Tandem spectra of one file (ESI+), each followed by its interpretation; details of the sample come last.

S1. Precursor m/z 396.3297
85.0274 (83) <C4H5O2+>
88.1123 (44)
89.0613 (115)
133.0850 (165) <C6H13O3+>
177.1169 (64)
181.1321 (40)
195.1232 (48) <C8H19O5+>
207.0954 (43)
207.1205 (43)
239.1487 (381) <C10H23O6+ (C10H23N lost)>
262.1465 (52)
379.3041 (1000) <C20H43O6+ (NH3 lost)>
Interpretation: Likely formula C20H42O6 ([M+NH4]+, ion C20H46NO6+). This scan alone may not settle the call. Estimated probability 0.73. tR 71 s.
Ranked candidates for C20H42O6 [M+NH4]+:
- 2-[2-[2-[2-(2-decoxyethoxy)ethoxy]ethoxy]ethoxy]ethanol, CCCCCCCCCCOCCOCCOCCOCCOCCO, p=34%
- not listed, p=66%

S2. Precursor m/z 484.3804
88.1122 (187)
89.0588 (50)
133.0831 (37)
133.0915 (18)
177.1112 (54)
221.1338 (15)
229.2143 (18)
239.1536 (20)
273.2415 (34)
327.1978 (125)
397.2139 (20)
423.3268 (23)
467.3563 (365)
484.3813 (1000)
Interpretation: Neutral losses: NH3 to 467.3563. Small ions: 89.0588 C4H9O2+, 88.1122 C5H14N+. No confident formula. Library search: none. tR 70 s.

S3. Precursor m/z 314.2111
119.0853 (1000) <C9H11+ (C11H17NO2 lost)>
249.1622 (94) <C19H21+ (CH7NO2 lost)>
261.1615 (62)
279.1734 (180) <C20H23O+ (H2O + NH3 lost)>
279.2315 (54)
297.2387 (71)
314.2096 (226) <C20H28NO2+ (precursor)>
Interpretation: Likely formula C20H24O2 ([M+NH4]+, ion C20H28NO2+). Estimated probability 0.79. tR 76 s.

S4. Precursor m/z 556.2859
89.0641 (28)
124.0194 (28)
133.0843 (25)
142.0308 (26)
157.0476 (29) <C5H10NaO4+>
171.0715 (25)
177.1168 (42)
185.0805 (72) <C9H13O4+>
198.1424 (35)
213.1112 (24) <C11H17O4+>
228.1367 (58) <C13H19NNaO+>
257.1404 (358) <C16H19NO2+•>
266.1526 (36)
273.1345 (108) <C13H21O6+>
327.1999 (51) <C14H31O8+>
369.1536 (86)
371.2250 (130) <C26H29NO+•>
380.1427 (150) <C17H25NaO8+•>
397.1451 (99)
398.1562 (111) <C20H25NNaO6+ (C9H18O2 lost)>
414.1585 (56)
415.2700 (174) <C22H39O7+ (C7H4NNaO lost)>
496.1767 (123)
496.3009 (62)
522.2747 (47)
522.2863 (55)
539.4171 (64)
556.2884 (1000) <C29H43NNaO8+ (precursor)>
Interpretation: Tentative composition C29H43NNaO8+. Another ion of the same compound would help confirm this. Estimated probability 0.82. tR 75 s.

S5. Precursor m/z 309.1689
59.0612 (49)
105.0702 (63) <C8H9+>
131.0856 (74) <C10H11+ (C7H14O5 lost)>
133.0638 (1000) <C9H9O+ (C8H16O4 lost)>
141.0903 (82) <C8H13O2+ (C9H12O3 lost)>
152.1003 (42)
157.1028 (46)
159.0801 (46) <C11H11O+ (C6H14O4 lost)>
159.1138 (110)
187.1100 (82)
201.0833 (44)
231.1010 (624) <C14H15O3+ (C3H10O2 lost)>
249.1125 (465) <C14H17O4+ (C3H8O lost)>
291.1936 (44)
292.2524 (151)
309.1658 (257)
Interpretation: Tentative composition C17H25O5+. Estimated probability 0.74. tR 76 s.

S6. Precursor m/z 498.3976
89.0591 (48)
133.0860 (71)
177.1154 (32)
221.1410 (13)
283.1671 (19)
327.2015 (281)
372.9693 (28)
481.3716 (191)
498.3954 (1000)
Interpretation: Neutral losses: NH3 to 481.3716. Small ions: 89.0591 C4H9O2+. No confident formula. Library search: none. tR 80 s.

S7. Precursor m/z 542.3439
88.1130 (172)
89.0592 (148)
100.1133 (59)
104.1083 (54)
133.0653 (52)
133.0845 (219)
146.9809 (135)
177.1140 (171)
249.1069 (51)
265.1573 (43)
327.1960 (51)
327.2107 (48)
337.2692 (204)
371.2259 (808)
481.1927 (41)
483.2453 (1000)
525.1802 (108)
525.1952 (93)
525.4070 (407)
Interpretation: Small ions: 89.0592 C4H9O2+, 88.1130 C5H14N+. No confident formula. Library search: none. tR 78 s.

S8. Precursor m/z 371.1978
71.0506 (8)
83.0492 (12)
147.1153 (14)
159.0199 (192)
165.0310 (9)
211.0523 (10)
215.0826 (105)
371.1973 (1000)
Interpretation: Reads as metal adduct ion. Estimated probability 0.51. tR 77 s.

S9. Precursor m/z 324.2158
149.0226 (522) <C8H5O3+ (C10H25NO lost)>
205.0852 (256)
279.0941 (34)
279.1590 (498) <C16H23O4+ (C2H7N lost)>
307.2272 (27)
307.2611 (31)
324.2186 (1000) <C18H30NO4+ (precursor)>
Interpretation: Ion formula C18H30NO4+; adduct and structure open. This scan alone may not settle the call. Estimated probability 0.93. tR 74 s.

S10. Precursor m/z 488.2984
74.0995 (40)
119.0854 (212) <C9H11+>
133.0643 (186) <C9H9O+>
135.0807 (84) <C9H11O+>
159.1166 (31) <C12H15+>
177.1269 (46) <C12H17O+>
187.1105 (44) <C13H15O+>
231.0987 (115)
233.1118 (27)
249.1121 (284) <C14H17O4+>
277.2258 (23)
281.1346 (85)
291.1589 (68) <C17H23O4+ (C11H19NO2 lost)>
309.1690 (94) <C17H25O5+ (C11H17NO lost)>
359.2015 (68) <C25H27O2+ (C3H15NO4 lost)>
379.2288 (40) <C25H31O3+ (C3H11NO3 lost)>
415.2113 (478) <C24H31O6+ (C4H11N lost)>
425.2330 (68) <C26H33O5+ (C2H9NO lost)>
453.3559 (43)
471.2740 (248) <C28H39O6+ (NH3 lost)>
471.3266 (98)
488.2984 (1000) <C28H42NO6+ (precursor)>
Interpretation: Tentative composition C28H42NO6+. Estimated probability 0.89. tR 72 s.

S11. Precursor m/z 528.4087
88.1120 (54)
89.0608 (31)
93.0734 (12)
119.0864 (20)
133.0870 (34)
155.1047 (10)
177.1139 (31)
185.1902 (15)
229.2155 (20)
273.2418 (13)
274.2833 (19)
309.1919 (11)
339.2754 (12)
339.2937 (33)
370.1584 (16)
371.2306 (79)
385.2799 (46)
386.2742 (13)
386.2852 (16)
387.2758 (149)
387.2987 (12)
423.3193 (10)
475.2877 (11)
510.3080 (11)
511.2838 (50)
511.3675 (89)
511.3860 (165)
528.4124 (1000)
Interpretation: Ion formula C26H58NO9+; adduct and structure open. This scan alone may not settle the call. tR 70 s.

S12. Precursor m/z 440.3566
88.1119 (22)
89.0621 (26)
119.0809 (24)
133.0874 (49)
177.1104 (57)
229.2154 (31) <C14H29O2+>
283.1763 (138) <C12H27O7+ (C10H23N lost)>
335.2867 (21)
423.2318 (48)
423.2923 (32)
423.3322 (516) <C22H47O7+ (NH3 lost)>
423.4225 (30)
440.3559 (1000) <C22H50NO7+ (precursor)>
Interpretation: Likely formula C22H46O7 ([M+NH4]+, ion C22H50NO7+). Class: Organooxygen compounds. This scan alone may not settle the call. Estimated probability 0.87. tR 71 s.
Ranked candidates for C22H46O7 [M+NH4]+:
- CCCCCCCCCCOCCOCCOCCOCCOCCOCCO, p=43%
- CCCCCC(CCC)COCCOCCOCCOCCOCCOCCO, p=4%
- CCCCCCCC(C)COCCOCCOCCOCCOCCOCCO, p=3%
- CC(C)CCCCCCCOCCOCCOCCOCCOCCOCCO, p=3%
- not listed, p=47%

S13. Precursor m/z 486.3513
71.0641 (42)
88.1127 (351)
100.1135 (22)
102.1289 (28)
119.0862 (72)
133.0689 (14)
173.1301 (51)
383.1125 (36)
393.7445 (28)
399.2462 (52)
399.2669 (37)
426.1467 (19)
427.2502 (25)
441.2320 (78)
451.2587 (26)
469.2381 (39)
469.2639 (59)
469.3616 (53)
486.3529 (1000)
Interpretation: Small ions: 119.0862 C9H11+, 88.1127 C5H14N+. No confident formula. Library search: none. tR 72 s.

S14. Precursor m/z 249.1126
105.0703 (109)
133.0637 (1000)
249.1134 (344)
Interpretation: Small ions: 105.0703 C8H9+. Candidate ion formulas, none certain: C15H13N4+ (44% of fragment height). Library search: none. tR 76 s.

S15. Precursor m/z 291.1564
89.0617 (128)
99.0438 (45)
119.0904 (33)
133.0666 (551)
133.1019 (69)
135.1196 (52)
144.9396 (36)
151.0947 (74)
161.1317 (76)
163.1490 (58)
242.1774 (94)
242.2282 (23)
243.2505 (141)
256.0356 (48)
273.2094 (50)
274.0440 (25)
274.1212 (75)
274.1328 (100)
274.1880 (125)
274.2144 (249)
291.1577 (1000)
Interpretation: Tentative composition C17H23O4+. Another ion of the same compound would help confirm this. tR 74 s.

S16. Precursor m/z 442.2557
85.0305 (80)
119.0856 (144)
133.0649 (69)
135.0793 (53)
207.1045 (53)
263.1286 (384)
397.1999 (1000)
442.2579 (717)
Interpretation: Neutral losses: C2H7N to 397.1999. Small ions: 119.0856 C9H11+. No confident formula. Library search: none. tR 72 s.

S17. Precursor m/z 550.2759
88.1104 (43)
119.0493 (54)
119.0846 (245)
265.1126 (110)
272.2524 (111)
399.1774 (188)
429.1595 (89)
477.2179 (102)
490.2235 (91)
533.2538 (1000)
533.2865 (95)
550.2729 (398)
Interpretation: Neutral losses: NH3 to 533.2538. Small ions: 119.0846 C9H11+. No confident formula. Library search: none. tR 73 s.

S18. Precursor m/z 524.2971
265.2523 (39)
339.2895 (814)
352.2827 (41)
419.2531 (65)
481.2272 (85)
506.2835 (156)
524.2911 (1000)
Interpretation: No confident formula. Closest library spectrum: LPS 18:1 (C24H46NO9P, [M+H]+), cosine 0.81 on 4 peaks; too weak to name it. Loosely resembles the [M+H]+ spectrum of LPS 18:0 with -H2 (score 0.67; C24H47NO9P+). tR 77 s.

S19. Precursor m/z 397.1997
83.0501 (13) <C5H7O+>
91.0551 (17) <C7H7+>
95.0500 (20) <C6H7O+>
101.0236 (41) <C4H5O3+>
105.0704 (18) <C8H9+>
107.0855 (100) <C8H11+>
111.0443 (20) <C6H7O2+>
119.0856 (215) <C9H11+>
129.0545 (32) <C6H9O3+>
133.0645 (156) <C9H9O+>
133.1002 (27) <C10H13+>
135.0802 (307) <C9H11O+>
145.1003 (39) <C11H13+>
149.0954 (48) <C10H13O+>
157.1005 (34) <C12H13+>
161.0960 (30) <C11H13O+>
171.1167 (40) <C13H15+>
173.0962 (25) <C12H13O+>
199.1107 (64) <C14H15O+ (C10H14O4 lost)>
207.1012 (288) <C12H15O3+ (C12H14O2 lost)>
217.1214 (26) <C14H17O2+ (C10H12O3 lost)>
263.1275 (318) <C15H19O4+ (C9H10O lost)>
397.2010 (1000) <C24H29O5+ (precursor)>
Interpretation: Tentative composition C24H29O5+. Estimated probability 0.58. tR 71 s.
Ranked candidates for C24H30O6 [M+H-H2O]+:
- Dimethyldibenzylidene sorbitol, Cc1ccc(C2OC3COC(c4ccc(C)c(C)c4)OC3C(C(O)CO)O2)cc1C, p=10%
- Cc1cc(C)cc(C2OC3COC(c4cc(C)cc(C)c4)OC3C(C(O)CO)O2)c1, p=3%
- not listed, p=87%

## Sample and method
Species: Mus musculus
Study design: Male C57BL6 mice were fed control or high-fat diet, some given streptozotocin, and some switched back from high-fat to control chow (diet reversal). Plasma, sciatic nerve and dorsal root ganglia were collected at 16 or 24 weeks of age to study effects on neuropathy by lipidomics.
Sample metadata: material: sciatic nerve; time: 16 weeks of age; strain: C57BL/6; treatment: high-fat diet plus streptozotocin
Data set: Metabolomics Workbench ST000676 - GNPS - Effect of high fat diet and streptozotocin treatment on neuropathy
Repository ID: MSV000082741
